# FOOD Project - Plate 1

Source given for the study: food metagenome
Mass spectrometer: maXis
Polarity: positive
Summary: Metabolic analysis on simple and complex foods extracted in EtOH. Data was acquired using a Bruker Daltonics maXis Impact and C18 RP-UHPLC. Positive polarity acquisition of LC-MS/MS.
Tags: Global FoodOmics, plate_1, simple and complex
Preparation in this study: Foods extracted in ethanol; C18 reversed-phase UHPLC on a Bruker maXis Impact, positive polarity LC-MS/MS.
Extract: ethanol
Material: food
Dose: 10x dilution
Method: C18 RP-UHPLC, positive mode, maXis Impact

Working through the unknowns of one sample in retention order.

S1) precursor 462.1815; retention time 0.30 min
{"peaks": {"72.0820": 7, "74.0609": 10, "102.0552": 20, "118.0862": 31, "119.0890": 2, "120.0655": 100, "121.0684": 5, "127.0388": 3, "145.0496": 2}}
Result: Tentative formulas, best first: C20H32NO9S+ (score 0.17, explains 92%). Fragments with one fitting formula: 120.0655 C4H10NO3+, 118.0862 C5H12NO2+, 102.0552 C4H8NO2+, 74.0609 C3H8NO+.

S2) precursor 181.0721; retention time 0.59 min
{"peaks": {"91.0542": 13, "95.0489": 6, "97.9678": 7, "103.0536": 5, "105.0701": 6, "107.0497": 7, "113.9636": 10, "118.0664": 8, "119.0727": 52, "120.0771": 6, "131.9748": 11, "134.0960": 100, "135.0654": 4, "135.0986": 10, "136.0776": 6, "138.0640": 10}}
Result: Composition C7H9N4O2+; not identified further. A better scan would help confirm this. Some main peaks are unassigned, so the spectrum may be mixed.

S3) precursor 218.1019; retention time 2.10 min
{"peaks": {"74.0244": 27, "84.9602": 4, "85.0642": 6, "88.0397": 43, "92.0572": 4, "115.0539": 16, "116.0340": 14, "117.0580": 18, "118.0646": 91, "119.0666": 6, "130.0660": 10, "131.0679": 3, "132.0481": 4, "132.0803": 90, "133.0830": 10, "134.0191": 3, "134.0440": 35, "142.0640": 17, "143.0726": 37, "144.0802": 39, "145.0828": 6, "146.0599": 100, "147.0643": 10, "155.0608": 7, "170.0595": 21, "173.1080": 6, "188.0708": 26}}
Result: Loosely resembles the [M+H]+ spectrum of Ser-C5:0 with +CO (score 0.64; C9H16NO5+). Tentative formulas, best first: C9H16NO5+ (score 0.51, explains 63%). Top candidate: [M+H]+ of C9H15NO5. Under C9H16NO5+: assigned ions: 146.0599 C9H8NO+, 118.0646 C8H8N+, 88.0397 C3H6NO2+.

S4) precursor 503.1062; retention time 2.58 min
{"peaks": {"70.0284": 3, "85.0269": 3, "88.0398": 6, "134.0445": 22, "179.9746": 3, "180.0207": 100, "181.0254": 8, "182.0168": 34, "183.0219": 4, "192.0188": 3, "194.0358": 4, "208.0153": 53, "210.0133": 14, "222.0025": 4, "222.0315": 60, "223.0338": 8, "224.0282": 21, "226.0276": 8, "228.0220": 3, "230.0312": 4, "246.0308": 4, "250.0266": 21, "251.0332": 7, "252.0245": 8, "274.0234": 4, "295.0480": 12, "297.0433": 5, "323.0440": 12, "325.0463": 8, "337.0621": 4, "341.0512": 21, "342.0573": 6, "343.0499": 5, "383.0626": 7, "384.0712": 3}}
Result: Tentative composition C20H24ClN2O11+.

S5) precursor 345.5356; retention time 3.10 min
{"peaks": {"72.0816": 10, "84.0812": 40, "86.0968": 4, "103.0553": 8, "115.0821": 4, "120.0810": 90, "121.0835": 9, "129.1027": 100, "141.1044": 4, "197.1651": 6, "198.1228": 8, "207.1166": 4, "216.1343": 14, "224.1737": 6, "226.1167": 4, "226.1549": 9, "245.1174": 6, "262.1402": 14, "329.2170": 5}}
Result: Fragments with one fitting formula: 129.1027 C6H13N2O+, 120.0810 C8H10N+, 103.0553 C8H7+, 84.0812 C5H10N+, 72.0816 C4H10N+. Possible markers: 120.0810 (phenylalanine immonium), 84.0812 (lysine or pipecolate immonium).

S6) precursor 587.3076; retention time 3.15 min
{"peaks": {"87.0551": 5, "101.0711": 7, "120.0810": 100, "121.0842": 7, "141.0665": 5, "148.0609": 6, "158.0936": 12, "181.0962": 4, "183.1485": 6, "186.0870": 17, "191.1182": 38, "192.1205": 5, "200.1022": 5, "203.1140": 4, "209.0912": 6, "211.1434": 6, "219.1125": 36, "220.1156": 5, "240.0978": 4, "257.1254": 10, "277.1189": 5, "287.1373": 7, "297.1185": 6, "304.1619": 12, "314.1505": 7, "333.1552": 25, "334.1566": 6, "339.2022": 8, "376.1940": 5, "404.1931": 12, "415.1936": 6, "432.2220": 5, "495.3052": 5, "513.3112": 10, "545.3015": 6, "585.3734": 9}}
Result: Fragments with one fitting formula: 120.0810 C8H10N+, 101.0711 C4H9N2O+, 87.0551 C3H7N2O+. Possible markers: 120.0810 (phenylalanine immonium).

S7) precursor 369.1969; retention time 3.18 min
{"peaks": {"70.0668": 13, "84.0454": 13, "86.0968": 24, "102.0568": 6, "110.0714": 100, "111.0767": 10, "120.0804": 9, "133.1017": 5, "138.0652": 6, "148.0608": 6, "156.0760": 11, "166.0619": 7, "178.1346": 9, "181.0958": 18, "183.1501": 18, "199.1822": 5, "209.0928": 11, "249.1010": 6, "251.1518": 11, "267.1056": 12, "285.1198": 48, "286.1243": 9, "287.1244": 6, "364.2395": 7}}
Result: Fragments with one fitting formula: 133.1017 C10H13+, 120.0804 C8H10N+, 86.0968 C5H12N+, 84.0454 C4H6NO+. Possible markers: 86.0968 (leucine or isoleucine immonium).

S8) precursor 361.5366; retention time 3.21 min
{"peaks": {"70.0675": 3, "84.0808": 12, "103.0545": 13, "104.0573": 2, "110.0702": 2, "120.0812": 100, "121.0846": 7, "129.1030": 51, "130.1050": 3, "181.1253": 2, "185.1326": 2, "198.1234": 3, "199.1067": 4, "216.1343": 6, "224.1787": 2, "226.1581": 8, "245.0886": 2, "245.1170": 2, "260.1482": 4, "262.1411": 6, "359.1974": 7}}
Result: Fragments with one fitting formula: 129.1030 C6H13N2O+, 120.0812 C8H10N+, 103.0545 C8H7+, 84.0808 C5H10N+. Possible markers: 120.0812 (phenylalanine immonium).

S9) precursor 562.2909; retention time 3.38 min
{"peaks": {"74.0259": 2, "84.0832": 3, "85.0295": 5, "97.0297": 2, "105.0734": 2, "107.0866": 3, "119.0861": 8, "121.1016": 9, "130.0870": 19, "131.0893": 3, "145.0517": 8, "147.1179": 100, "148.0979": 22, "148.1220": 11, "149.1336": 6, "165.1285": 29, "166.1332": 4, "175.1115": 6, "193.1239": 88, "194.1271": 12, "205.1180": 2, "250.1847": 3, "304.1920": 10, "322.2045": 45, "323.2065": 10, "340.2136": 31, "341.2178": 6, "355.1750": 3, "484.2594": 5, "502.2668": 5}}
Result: Tentative composition C26H44NO12+.

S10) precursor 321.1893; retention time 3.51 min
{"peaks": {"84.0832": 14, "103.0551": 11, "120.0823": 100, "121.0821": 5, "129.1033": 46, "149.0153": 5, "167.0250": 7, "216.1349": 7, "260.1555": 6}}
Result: Fragments with one fitting formula: 129.1033 C6H13N2O+, 103.0551 C8H7+.

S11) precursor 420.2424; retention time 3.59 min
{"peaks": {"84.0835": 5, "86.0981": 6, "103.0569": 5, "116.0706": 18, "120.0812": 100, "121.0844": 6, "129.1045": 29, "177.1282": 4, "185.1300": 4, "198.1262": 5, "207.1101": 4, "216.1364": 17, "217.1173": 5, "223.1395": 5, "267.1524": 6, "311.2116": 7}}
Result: Fragments with one fitting formula: 120.0812 C8H10N+, 116.0706 C5H10NO2+. Possible markers: 120.0812 (phenylalanine immonium).

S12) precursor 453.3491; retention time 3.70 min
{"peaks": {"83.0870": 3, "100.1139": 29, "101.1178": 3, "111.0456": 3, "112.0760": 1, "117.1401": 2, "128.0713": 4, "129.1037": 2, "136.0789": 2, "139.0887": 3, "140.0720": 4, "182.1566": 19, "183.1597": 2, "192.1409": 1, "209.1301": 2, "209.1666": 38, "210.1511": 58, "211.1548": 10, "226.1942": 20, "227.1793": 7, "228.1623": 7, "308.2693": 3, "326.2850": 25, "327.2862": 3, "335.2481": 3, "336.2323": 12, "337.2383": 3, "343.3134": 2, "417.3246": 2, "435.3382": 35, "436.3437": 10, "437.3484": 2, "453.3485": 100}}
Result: Mass differences fit H2O to 435.3382. Fragments with one fitting formula: 128.0713 C6H10NO2+.

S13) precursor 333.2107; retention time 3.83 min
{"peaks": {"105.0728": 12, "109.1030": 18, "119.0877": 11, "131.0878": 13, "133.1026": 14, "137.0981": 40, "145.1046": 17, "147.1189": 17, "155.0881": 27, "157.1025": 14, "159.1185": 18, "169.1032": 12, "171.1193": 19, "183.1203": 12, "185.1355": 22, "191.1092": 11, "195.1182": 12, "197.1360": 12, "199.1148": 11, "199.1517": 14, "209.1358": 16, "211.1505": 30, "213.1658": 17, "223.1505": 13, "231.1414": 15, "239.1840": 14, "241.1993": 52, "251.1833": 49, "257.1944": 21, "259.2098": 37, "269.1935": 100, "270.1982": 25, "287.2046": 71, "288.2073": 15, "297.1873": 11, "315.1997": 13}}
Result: Tentative formulas, best first: C17H33O4S+ (score 0.77, explains 66%). Top candidate: [M+H]+ of C17H32O4S. Under C17H33O4S+: fragment formulas: 287.2046 C16H31O2S+, 269.1935 C16H29OS+. Mass differences fit H2O to 315.1997, CH2O2 to 287.2046, CH2O2 + H2O to 269.1935, C2H2O3 to 259.2098.

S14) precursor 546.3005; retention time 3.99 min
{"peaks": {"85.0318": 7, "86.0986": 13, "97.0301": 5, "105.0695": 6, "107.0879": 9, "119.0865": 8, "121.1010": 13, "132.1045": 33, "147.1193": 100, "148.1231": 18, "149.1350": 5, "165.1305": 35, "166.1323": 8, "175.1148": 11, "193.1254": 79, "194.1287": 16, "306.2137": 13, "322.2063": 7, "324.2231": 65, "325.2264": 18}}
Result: Fragments with one fitting formula: 121.1010 C9H13+, 119.0865 C9H11+, 105.0695 C8H9+.

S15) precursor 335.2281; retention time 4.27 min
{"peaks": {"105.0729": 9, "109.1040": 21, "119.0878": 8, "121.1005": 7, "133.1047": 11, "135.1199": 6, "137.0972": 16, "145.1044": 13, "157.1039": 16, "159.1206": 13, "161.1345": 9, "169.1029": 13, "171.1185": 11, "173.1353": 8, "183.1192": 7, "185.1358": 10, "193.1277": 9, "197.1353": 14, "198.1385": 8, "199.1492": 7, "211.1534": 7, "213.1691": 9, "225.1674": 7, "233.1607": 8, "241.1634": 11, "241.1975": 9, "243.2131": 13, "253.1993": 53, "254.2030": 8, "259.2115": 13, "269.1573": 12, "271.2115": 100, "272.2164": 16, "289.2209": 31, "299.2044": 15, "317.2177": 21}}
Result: Mass differences fit H2O to 317.2177, CH2O2 + H2O to 271.2115.

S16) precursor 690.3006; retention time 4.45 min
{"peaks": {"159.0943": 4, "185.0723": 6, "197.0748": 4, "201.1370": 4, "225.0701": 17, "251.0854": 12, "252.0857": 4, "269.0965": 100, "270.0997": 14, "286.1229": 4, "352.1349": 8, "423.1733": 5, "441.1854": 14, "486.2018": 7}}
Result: Tentative formulas, best first: C38H48N3O5S2+ (score 0.13, explains 100%).
